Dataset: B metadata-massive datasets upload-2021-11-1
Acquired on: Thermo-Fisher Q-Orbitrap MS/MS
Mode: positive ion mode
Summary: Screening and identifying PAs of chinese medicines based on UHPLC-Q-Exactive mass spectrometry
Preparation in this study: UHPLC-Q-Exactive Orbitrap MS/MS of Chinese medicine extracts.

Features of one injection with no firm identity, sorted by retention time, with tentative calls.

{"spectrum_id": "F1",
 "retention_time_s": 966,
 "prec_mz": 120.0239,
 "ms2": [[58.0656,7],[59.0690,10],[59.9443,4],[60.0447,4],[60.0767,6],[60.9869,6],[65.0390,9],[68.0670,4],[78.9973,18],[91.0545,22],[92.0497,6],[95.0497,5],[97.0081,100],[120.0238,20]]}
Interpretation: No confident formula. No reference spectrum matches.

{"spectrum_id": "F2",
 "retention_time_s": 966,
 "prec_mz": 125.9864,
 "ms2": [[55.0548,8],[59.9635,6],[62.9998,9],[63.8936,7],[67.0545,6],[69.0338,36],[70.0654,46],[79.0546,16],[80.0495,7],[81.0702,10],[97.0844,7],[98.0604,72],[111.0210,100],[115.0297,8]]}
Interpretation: No confident formula. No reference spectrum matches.

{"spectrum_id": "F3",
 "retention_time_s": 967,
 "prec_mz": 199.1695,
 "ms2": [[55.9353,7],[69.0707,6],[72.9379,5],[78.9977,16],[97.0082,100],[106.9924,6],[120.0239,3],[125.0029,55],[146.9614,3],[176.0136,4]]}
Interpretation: The ion is C12H23O2+. This ion alone may not settle the call. Much of the strong signal is not assigned to this ion.

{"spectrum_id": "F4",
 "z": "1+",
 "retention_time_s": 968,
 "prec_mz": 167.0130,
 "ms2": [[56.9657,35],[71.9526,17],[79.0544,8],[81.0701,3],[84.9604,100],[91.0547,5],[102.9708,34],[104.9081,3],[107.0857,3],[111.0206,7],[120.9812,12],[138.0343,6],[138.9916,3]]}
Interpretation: Probably not a sample metabolite as such: calcium adduct ion, CaC5H7N2O2+.

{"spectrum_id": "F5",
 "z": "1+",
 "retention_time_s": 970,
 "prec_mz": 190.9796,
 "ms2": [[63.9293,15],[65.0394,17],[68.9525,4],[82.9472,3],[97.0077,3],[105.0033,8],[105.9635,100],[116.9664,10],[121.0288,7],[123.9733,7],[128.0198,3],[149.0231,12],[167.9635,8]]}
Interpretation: Probably not a sample metabolite as such: calcium adduct ion, CaC3H7N2O3S+.

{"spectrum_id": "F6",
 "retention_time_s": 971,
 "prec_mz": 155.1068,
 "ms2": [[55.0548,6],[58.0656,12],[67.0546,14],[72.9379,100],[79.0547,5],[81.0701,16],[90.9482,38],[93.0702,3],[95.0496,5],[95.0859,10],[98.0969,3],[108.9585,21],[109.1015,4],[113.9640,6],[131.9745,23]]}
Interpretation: Likely formula C9H14O2 ([M+H]+, ion C9H15O2+). Much of the strong signal is not assigned to this ion.

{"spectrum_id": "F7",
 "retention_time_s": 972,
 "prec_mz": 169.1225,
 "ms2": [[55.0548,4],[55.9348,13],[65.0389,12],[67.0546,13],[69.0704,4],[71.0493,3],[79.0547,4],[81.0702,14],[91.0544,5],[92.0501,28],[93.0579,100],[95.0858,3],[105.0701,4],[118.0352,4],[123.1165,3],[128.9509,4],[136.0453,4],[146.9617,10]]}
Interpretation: Likely formula C10H16O2 ([M+H]+, ion C10H17O2+). Much of the strong signal is not assigned to this ion.

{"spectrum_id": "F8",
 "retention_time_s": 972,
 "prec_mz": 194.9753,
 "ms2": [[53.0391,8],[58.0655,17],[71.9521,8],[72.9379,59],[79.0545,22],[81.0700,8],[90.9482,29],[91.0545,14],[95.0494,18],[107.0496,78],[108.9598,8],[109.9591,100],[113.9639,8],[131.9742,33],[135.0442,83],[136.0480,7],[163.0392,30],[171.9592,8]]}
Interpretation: No confident formula. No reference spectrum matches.

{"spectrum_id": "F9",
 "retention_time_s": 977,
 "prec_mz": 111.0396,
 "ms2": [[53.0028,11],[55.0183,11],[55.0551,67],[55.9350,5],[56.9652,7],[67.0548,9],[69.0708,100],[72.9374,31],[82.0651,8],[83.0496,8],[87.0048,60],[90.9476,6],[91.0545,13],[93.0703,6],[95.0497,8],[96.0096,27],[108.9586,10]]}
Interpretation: No confident formula. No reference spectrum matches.

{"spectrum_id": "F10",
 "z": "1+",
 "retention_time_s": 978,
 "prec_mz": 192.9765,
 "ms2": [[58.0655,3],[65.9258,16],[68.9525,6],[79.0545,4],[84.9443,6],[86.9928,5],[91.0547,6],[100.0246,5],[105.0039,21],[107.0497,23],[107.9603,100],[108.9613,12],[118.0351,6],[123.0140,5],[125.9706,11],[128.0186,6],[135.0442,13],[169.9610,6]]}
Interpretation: No confident formula. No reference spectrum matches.

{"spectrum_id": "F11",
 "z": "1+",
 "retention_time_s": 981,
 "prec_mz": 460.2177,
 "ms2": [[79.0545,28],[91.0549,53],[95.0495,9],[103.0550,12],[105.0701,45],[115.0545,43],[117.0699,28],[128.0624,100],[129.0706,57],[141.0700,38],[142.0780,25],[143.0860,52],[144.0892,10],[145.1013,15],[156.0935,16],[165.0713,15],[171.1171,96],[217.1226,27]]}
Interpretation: Likely formula C21H30O10 ([M+NH4]+, ion C21H34NO10+). Likely class: Prenol lipids.
Annotated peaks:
  79.0545 C6H7+
  91.0549 C7H7+
  95.0495 C6H7O+
  103.0550 C8H7+
  105.0701 C8H9+
  115.0545 C9H7+
  117.0699 C9H9+
  128.0624 C10H8+•
  129.0706 C10H9+
  141.0700 C11H9+
  142.0780 C11H10+•
  143.0860 C11H11+
  145.1013 C11H13+
  156.0935 C12H12+•
  165.0713 C13H9+
  171.1171 C13H15+
  217.1226 C14H17O2+

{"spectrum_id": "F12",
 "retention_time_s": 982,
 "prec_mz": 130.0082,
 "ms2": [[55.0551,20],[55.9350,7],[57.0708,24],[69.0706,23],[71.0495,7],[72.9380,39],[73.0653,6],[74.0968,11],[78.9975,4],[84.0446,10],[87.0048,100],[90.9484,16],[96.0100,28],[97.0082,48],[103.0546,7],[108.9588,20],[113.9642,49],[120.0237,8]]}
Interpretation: No confident formula. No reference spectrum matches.

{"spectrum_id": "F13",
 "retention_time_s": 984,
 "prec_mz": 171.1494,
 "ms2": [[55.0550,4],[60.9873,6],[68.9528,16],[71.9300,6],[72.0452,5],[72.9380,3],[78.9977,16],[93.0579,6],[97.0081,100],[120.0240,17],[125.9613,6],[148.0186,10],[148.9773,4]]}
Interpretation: Best ion formula, uncertain: C9H19N2O+. This spectrum alone may not be enough to confirm it. Much of the strong signal is not assigned to this ion.

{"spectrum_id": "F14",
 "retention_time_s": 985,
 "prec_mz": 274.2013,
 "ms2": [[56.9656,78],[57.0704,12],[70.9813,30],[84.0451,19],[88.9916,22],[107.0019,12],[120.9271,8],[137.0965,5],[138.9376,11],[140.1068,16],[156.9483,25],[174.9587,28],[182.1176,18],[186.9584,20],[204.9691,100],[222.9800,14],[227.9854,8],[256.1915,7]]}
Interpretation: Fragments with one fitting formula: 84.0451 C4H6NO+, 57.0704 C4H9+. No confident formula. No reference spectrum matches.

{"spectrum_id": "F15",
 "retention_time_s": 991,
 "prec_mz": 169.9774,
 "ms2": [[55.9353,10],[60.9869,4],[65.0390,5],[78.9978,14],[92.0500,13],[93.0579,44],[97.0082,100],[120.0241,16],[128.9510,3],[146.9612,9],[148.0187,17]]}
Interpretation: No confident formula. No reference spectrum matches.

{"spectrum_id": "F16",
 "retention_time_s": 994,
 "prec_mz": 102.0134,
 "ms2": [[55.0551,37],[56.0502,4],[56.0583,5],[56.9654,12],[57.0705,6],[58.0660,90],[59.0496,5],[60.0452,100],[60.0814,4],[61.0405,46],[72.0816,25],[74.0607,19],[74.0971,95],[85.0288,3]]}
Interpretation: No confident formula. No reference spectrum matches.

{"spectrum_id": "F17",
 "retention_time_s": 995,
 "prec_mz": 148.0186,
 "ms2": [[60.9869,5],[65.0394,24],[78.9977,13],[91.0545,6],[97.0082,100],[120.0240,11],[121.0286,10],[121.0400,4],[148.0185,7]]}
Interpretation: The ion is C11H2N+. May be an in-source fragment.

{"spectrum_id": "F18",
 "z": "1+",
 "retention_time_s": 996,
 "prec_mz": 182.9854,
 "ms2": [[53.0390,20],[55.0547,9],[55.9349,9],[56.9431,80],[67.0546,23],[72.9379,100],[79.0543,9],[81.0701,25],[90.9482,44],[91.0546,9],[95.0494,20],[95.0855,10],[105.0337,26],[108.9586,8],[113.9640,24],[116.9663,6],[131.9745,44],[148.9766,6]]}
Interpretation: Likely inorganic or metal-containing ion.

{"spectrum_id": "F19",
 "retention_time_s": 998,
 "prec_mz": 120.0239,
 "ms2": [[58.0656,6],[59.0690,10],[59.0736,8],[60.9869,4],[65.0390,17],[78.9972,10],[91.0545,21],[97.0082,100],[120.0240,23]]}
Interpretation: No confident formula. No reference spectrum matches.

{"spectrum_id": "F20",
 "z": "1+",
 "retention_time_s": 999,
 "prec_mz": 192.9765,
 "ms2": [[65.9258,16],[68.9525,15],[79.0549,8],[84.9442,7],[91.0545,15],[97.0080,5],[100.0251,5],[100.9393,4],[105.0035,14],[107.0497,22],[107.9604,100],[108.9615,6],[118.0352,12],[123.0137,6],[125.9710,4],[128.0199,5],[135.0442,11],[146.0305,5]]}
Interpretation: No confident formula. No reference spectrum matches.

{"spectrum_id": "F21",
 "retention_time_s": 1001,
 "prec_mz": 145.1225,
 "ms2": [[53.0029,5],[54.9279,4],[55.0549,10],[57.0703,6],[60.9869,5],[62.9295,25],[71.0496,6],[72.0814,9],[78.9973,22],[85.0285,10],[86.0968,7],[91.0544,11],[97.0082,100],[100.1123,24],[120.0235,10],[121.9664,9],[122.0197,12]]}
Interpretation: Likely formula C8H16O2 ([M+H]+, ion C8H17O2+). Much of the strong signal is not assigned to this ion.

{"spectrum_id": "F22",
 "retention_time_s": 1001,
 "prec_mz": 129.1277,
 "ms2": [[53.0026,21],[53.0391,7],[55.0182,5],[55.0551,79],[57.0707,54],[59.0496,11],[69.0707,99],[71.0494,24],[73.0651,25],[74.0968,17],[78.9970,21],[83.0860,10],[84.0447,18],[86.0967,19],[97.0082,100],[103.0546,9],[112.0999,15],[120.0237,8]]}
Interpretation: Neutral losses: C4H8 to 73.0651. Fragments with one fitting formula: 86.0967 C5H12N+, 83.0860 C6H11+, 74.0968 C4H12N+, 73.0651 C4H9O+, 71.0494 C4H7O+, 59.0496 C3H7O+. No confident formula. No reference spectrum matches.

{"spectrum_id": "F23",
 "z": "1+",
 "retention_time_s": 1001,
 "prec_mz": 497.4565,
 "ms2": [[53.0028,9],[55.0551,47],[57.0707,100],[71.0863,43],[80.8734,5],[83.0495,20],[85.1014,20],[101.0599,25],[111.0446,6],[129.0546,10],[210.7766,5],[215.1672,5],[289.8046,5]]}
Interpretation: Best ion formula, uncertain: C31H61O4+. Likely class: Fatty Acyls.
Annotated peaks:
  53.0028 C3HO+
  55.0551 C4H7+
  57.0707 C4H9+
  71.0863 C5H11+
  83.0495 C5H7O+
  85.1014 C6H13+
  101.0599 C5H9O2+
  111.0446 C6H7O2+
  129.0546 C6H9O3+

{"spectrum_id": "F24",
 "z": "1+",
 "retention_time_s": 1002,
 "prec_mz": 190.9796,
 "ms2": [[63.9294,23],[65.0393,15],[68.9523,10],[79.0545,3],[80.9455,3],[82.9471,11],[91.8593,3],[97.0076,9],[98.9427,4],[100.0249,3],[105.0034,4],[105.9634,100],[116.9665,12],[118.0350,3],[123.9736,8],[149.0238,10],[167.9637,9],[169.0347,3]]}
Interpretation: Probably not a sample metabolite as such: calcium adduct ion, CaC3H7N2O3S+.

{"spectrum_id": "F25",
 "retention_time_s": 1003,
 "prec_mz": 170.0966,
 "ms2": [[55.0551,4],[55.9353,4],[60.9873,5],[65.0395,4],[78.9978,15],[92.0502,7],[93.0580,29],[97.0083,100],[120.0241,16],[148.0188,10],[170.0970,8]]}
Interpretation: The ion is C12H12N+.
